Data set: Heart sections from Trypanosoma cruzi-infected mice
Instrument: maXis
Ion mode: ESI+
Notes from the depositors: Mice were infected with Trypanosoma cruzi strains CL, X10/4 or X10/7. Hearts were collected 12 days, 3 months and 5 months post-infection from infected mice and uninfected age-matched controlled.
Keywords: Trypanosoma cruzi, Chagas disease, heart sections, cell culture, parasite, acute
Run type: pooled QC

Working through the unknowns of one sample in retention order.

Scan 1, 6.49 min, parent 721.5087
above 50% of base peak | 184.074 685.437
15-50% | 86.096 [C5H12N+] 125.001 327.079 [C18H16O4P+] 383.140 439.201 495.268 [C30H40O4P+] 551.331 [C34H48O4P+] 607.391 [C38H56O4P+]
Call: Best ion formula, uncertain: C44H70N2O4P+. Another ion of the same compound would help confirm this. Confidence 0.75.

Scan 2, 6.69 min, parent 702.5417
above 50% of base peak | 184.075 339.288 [C21H39O3+]
15-50% | 79.053 81.069 [C6H9+] 83.087 124.999 313.274 [C19H37O3+] 495.267 561.524 [C37H69O3+] 702.545 [C39H77NO7P+ precursor]
Call: Best ion formula, uncertain: C39H77NO7P+. Class: Glycerophospholipids. Confidence 0.74.

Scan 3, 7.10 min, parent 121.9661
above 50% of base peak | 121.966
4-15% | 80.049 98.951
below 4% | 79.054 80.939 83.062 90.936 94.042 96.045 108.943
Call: Likely inorganic or metal-containing ion. Confidence 0.80.

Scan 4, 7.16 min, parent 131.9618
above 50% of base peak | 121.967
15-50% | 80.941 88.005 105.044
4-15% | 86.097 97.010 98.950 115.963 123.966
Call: Likely inorganic or metal-containing ion. Confidence 0.80.

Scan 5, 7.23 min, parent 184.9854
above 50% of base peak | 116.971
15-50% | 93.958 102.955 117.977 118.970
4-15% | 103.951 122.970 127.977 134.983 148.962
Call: Likely inorganic or metal-containing ion. Confidence 0.80.

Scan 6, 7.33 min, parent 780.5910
above 50% of base peak | 184.073
15-50% | 86.097 [C5H12N+] 124.999
4-15% | 91.054 [C7H7+] 93.068 95.085 [C7H11+] 105.070 [C8H9+] 119.084 146.982 389.308
Call: Likely formula C45H82NO7P ([M+H]+, ion C45H83NO7P+). Class: Glycerophospholipids. Confidence 0.79.

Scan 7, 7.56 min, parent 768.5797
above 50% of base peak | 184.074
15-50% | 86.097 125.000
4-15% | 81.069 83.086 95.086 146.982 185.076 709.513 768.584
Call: Small ions: 95.086 C7H11+, 86.097 C5H12N+, 83.086 C6H11+. No confident formula. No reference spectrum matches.

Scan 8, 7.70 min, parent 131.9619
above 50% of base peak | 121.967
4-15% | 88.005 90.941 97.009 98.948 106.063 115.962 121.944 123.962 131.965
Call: Likely inorganic or metal-containing ion. Confidence 0.80.

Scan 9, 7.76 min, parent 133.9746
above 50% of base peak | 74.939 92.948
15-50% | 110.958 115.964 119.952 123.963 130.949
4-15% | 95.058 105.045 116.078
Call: Likely inorganic or metal-containing ion. Confidence 0.80.

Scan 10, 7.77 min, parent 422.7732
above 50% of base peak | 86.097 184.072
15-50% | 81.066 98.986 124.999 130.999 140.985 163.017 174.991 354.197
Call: Small ions: 86.097 C5H12N+. No confident formula. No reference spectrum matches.

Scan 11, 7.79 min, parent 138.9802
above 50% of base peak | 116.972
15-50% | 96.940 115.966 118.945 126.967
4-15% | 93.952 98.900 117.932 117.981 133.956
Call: Likely inorganic or metal-containing ion. Confidence 0.80.

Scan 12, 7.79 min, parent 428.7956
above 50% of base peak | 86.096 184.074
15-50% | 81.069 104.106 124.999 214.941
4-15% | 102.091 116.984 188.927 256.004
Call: Small ions: 104.106 C5H14NO+, 102.091 C5H12NO+, 86.096 C5H12N+, 81.069 C6H9+. Commonly read as 104.106 (choline), though other structures fit. No confident formula. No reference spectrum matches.

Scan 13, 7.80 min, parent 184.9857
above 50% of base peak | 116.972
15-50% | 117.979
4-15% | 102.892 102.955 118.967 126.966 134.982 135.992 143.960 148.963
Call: Likely inorganic or metal-containing ion. Confidence 0.80.

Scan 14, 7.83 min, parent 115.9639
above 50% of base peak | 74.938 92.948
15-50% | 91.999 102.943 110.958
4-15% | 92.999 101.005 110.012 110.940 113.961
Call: Likely inorganic or metal-containing ion. Confidence 0.80.

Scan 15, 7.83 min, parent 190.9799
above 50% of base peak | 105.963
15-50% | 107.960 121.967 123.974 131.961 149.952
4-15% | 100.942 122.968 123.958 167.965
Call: Likely inorganic or metal-containing ion. Confidence 0.65.

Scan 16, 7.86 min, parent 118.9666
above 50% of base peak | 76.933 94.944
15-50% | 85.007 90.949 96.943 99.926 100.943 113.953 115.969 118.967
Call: Likely inorganic or metal-containing ion. Confidence 0.65.

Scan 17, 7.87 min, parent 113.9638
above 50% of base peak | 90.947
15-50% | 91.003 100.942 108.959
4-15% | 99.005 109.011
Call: Likely inorganic or metal-containing ion. Confidence 0.80.

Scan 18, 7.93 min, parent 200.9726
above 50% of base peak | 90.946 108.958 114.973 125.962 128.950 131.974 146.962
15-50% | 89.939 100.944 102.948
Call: Likely inorganic or metal-containing ion. Confidence 0.65.

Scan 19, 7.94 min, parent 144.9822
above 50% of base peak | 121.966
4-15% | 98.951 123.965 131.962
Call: Likely inorganic or metal-containing ion. Confidence 0.80.

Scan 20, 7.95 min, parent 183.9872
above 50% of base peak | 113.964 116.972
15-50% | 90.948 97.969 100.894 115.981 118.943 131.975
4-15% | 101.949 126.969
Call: Likely inorganic or metal-containing ion. Confidence 0.65.

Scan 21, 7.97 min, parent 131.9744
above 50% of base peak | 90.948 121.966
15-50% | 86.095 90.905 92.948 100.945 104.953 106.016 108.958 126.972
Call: Likely inorganic or metal-containing ion. Confidence 0.65.

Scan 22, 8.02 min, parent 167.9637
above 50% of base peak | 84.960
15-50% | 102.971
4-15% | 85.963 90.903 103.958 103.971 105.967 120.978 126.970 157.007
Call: Likely inorganic or metal-containing ion. Confidence 0.80.

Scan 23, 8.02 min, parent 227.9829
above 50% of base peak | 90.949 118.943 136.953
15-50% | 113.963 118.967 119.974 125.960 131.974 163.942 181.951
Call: Likely inorganic or metal-containing ion. Confidence 0.80.

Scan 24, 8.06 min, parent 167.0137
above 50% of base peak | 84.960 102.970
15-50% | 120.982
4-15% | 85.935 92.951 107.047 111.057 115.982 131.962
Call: Likely inorganic or metal-containing ion. Confidence 0.80.

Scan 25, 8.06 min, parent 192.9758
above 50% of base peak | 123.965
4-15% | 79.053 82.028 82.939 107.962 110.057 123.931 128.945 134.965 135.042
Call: Likely inorganic or metal-containing ion. Confidence 0.65.

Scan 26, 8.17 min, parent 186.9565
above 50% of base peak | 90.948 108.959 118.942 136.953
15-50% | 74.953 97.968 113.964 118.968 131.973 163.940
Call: Likely inorganic or metal-containing ion. Confidence 0.80.

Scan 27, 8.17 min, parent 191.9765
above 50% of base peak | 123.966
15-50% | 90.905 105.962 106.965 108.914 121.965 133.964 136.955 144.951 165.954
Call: Likely inorganic or metal-containing ion. Confidence 0.65.

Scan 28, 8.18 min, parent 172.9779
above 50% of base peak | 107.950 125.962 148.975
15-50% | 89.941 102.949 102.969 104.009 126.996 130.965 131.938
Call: Likely inorganic or metal-containing ion. Confidence 0.65.

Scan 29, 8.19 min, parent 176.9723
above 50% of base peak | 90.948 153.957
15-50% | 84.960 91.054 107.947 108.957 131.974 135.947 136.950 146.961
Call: Likely inorganic or metal-containing ion. Confidence 0.65.

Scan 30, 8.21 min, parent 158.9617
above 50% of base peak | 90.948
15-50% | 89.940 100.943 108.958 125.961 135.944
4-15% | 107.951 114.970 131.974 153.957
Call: Likely inorganic or metal-containing ion. Confidence 0.80.

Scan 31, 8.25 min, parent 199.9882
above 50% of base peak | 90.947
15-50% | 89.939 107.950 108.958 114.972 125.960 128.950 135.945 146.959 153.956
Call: Likely inorganic or metal-containing ion. Confidence 0.80.

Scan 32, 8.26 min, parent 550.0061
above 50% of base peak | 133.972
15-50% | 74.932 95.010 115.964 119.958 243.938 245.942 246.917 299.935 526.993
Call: Likely inorganic or metal-containing ion. Confidence 0.65.

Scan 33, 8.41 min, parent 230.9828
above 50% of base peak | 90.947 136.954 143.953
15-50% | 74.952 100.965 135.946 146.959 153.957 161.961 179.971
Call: Likely inorganic or metal-containing ion. Confidence 0.65.

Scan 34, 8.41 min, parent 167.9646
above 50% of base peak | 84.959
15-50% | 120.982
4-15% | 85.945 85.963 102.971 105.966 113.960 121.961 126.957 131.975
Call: Likely inorganic or metal-containing ion. Confidence 0.80.
